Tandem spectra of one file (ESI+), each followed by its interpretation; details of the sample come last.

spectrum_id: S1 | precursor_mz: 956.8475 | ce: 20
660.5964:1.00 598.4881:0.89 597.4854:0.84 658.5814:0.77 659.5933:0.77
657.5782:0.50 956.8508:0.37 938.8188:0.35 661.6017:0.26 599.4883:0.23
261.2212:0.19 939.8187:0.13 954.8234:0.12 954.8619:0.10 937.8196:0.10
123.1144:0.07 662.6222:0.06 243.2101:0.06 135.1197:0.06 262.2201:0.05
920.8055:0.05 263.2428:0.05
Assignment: The ion is C61H112NO6+. Likely class: Glycerolipids. The selected precursor is its M+2 isotope peak. RT = 577 s

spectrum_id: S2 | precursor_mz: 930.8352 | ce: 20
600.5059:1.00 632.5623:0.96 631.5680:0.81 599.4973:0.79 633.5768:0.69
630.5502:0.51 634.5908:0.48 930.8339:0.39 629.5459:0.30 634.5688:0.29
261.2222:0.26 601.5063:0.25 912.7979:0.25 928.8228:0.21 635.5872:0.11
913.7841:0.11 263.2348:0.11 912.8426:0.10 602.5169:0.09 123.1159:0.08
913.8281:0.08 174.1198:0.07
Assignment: The ion is C59H110NO6+. Likely class: Glycerolipids. The selected precursor is its M+2 isotope peak. RT = 574 s

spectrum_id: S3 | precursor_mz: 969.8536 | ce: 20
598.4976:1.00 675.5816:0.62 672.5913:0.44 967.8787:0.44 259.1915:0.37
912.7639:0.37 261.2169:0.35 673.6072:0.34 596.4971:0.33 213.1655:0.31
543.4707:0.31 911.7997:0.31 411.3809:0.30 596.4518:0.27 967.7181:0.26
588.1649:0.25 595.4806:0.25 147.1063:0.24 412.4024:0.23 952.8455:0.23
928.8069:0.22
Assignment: Ion formula probably C61H113N2O6+. Another ion of the same compound would help confirm this. RT = 572 s.
Fragment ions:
259.1915 C14H27O4+
261.2169 C13H29N2O3+
411.3809 C26H51O3+
543.4707 C31H63N2O5+
595.4806 C35H65NO6+•
598.4976 C39H66O4+•
672.5913 C43H78NO4+
673.6072 C39H81N2O6+
675.5816 C42H77NO5+•
911.7997 C59H107O6+ (C2H6N2 lost)

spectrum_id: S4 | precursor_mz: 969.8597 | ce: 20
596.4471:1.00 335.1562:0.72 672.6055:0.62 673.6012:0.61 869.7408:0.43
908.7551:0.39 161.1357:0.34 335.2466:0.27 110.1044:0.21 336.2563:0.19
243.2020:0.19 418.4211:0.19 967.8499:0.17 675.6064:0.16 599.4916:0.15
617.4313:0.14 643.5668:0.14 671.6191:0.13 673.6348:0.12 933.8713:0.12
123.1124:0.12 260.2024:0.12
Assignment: The ion is C61H113N2O6+. Another ion of the same compound would help confirm this. RT = 573 s

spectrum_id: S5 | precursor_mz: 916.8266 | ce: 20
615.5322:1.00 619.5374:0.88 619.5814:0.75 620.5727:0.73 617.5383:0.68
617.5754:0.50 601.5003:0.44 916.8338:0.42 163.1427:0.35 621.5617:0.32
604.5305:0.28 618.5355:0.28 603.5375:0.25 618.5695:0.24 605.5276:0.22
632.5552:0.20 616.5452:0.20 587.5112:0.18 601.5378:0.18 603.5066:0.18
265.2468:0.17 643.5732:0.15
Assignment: Ion formula probably C58H110NO6+. Likely class: Glycerolipids. RT = 578 s.
Fragment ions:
601.5378 C36H73O6+
603.5375 C39H71O4+
604.5305 C38H70NO4+
615.5322 C40H71O4+
616.5452 C40H72O4+•
617.5383 C39H71NO4+•
618.5695 C36H76NO6+
916.8338 C58H110NO6+ precursor

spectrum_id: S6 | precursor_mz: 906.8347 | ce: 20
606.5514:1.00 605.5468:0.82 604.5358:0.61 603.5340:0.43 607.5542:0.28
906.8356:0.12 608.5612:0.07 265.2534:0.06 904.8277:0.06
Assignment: The ion is C57H110NO6+. The selected precursor is its M+2 isotope peak. RT = 582 s

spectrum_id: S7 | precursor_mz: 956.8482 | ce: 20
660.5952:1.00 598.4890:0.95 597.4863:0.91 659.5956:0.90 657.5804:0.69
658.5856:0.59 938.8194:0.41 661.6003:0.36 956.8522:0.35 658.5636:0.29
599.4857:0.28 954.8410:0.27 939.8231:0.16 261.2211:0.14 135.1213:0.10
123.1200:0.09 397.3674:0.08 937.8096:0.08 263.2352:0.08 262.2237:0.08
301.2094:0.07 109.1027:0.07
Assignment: The ion is C61H112NO6+. Likely class: Glycerolipids. The selected precursor is its M+2 isotope peak. RT = 582 s

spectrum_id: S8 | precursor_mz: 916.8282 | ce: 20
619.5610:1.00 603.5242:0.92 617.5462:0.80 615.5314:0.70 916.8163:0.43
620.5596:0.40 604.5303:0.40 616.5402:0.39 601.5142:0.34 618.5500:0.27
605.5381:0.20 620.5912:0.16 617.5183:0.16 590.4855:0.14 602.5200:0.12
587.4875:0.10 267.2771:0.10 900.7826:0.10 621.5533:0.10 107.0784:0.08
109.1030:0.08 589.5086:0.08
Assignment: The ion is C58H110NO6+. Likely class: Glycerolipids. RT = 575 s.
Fragment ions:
587.4875 C37H65NO4+•
603.5242 C38H69NO4+•
605.5381 C38H71NO4+•
615.5314 C40H71O4+
616.5402 C40H72O4+•
617.5183 C39H69O5+
617.5462 C40H73O4+
620.5596 C39H74NO4+

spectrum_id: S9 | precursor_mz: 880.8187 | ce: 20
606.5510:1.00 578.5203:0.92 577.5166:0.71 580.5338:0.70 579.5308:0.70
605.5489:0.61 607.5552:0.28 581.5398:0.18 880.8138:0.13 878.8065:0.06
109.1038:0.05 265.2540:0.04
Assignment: The ion is C55H108NO6+. Likely class: Glycerolipids. The selected precursor is its M+2 isotope peak. RT = 577 s

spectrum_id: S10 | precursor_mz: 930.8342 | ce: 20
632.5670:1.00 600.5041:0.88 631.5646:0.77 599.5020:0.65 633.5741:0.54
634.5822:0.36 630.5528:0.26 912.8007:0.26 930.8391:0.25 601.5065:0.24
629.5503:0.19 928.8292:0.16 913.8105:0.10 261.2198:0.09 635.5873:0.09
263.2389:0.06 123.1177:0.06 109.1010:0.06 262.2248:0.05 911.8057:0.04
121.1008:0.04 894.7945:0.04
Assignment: The ion is C59H110NO6+. The selected precursor is its M+2 isotope peak. RT = 571 s

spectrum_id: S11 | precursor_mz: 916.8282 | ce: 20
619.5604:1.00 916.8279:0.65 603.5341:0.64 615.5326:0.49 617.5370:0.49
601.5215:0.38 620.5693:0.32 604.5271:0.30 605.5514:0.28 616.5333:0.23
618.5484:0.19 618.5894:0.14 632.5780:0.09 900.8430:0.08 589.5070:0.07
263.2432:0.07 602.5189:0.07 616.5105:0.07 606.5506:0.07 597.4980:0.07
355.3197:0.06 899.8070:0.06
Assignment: The ion is C58H110NO6+. Likely class: Glycerolipids. RT = 576 s.
Fragment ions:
355.3197 C22H43O3+
601.5215 C39H69O4+
602.5189 C38H68NO4+
603.5341 C39H71O4+
604.5271 C38H70NO4+
605.5514 C39H73O4+
615.5326 C40H71O4+
617.5370 C39H71NO4+•
618.5484 C39H72NO4+
632.5780 C37H78NO6+
899.8070 C58H107O6+ (NH3 lost)
916.8279 C58H110NO6+ precursor

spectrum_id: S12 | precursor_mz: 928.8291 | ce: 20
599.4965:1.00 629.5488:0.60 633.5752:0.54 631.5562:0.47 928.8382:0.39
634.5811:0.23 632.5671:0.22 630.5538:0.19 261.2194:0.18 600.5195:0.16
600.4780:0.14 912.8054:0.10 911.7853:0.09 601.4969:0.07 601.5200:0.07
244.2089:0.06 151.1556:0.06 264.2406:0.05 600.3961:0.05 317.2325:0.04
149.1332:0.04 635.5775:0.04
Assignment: The ion is C59H110NO6+. RT = 575 s

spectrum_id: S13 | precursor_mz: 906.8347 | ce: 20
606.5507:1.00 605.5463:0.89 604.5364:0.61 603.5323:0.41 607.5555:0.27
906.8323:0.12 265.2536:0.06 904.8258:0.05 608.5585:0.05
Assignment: The ion is C57H110NO6+. The selected precursor is its M+2 isotope peak. RT = 581 s

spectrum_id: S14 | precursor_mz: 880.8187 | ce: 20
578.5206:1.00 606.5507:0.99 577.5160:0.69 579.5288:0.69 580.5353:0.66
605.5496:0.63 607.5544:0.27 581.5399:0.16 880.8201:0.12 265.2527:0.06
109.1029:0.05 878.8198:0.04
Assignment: The ion is C55H108NO6+. The selected precursor is its M+2 isotope peak. RT = 577 s

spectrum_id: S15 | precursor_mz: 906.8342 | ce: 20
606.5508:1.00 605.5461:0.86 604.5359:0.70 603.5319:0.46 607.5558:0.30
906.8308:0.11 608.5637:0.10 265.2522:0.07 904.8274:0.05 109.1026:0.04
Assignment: The ion is C57H110NO6+. The selected precursor is its M+2 isotope peak. RT = 583 s

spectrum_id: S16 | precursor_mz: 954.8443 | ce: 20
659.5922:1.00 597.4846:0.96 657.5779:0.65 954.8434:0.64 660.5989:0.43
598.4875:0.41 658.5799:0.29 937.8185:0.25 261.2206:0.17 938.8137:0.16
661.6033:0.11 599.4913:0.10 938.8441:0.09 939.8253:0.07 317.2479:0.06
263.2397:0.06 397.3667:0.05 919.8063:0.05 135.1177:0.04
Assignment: The ion is C61H112NO6+. Likely class: Glycerolipids. RT = 576 s.
Fragment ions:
135.1177 C10H15+
261.2206 C18H29O+
317.2479 C21H33O2+
397.3667 C25H49O3+
597.4846 C39H65O4+
657.5779 C43H77O4+
919.8063 C61H107O5+ (H2O + NH3 lost)
937.8185 C61H109O6+ (NH3 lost)
938.8137 C60H108NO6+ (CH4 lost)
954.8434 C61H112NO6+ precursor

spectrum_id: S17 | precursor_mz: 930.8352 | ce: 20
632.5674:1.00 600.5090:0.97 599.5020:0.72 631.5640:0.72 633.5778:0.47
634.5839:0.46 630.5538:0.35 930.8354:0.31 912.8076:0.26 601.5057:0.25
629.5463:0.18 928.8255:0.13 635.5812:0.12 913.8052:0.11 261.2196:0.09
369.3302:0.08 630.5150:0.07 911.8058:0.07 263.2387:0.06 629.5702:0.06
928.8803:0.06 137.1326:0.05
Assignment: The ion is C59H110NO6+. Likely class: Glycerolipids. The selected precursor is its M+2 isotope peak. RT = 572 s

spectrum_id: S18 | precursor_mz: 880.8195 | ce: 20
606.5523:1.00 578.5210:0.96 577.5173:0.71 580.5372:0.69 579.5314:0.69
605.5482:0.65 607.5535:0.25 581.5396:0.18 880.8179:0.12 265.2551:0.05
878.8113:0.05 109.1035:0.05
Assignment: The ion is C55H108NO6+. The selected precursor is its M+2 isotope peak. RT = 580 s

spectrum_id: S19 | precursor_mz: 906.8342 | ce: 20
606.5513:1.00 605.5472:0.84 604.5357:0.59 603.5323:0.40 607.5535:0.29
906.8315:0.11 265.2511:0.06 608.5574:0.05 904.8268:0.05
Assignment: The ion is C57H110NO6+. The selected precursor is its M+2 isotope peak. RT = 580 s

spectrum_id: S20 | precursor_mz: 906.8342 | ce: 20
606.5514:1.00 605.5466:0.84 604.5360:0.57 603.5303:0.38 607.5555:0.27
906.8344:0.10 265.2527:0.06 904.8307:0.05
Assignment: The ion is C57H110NO6+. The selected precursor is its M+2 isotope peak. RT = 579 s

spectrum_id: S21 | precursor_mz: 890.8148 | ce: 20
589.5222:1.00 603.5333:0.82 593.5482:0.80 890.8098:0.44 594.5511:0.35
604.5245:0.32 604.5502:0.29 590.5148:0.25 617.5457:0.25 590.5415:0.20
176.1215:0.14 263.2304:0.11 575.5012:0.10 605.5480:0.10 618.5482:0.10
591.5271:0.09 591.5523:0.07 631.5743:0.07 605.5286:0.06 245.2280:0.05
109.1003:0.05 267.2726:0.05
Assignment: The ion is C56H108NO6+. Likely class: Glycerolipids. A better scan would help confirm this. RT = 574 s.
Fragment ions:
109.1003 C8H13+
245.2280 C18H29+
575.5012 C37H67O4+
589.5222 C38H69O4+
590.5148 C37H68NO4+
593.5482 C38H73O4+
603.5333 C39H71O4+
604.5502 C35H74NO6+
605.5480 C39H73O4+
617.5457 C40H73O4+
890.8098 C56H108NO6+ precursor

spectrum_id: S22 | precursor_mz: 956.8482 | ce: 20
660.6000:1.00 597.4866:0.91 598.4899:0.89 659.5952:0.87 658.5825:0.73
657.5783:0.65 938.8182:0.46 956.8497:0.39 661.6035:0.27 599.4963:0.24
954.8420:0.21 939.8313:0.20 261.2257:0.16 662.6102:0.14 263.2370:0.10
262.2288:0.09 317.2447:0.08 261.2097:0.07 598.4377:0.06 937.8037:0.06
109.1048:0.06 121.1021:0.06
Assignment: The ion is C61H112NO6+. The selected precursor is its M+2 isotope peak. RT = 581 s

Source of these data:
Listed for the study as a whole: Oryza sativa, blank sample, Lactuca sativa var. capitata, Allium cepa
Instrument: Waters Xevo G2 Q-Tof
Sample metadata: tissue: seed; organism: Glycine max; cultivar: Tsurunoko
Project: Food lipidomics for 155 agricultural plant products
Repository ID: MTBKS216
